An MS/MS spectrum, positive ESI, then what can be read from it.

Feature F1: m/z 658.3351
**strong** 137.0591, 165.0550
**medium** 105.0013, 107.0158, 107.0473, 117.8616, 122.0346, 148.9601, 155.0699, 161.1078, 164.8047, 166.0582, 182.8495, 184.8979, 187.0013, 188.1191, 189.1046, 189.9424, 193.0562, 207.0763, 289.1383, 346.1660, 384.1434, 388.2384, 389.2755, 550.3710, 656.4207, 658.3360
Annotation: Formula: undetermined. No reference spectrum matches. Eluted at 7.5 min.

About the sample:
Instrument: maXis
Study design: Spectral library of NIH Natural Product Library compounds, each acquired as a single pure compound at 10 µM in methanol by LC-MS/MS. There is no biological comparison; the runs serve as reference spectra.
Preparation in this study: Compounds diluted from 10 mM DMSO stock to 10 µM in methanol; Kinetex C18 column, 7 min water-acetonitrile gradient with 0.1% formic acid; maXis qTOF, positive ESI, data-dependent MS/MS.
Sample: method: Bruker maXis qTOF, positive ESI, C18 reversed phase LC-MS/MS; material: natural product library compound MLS001141300; run type: standard
Project: NIH Natural Products Library
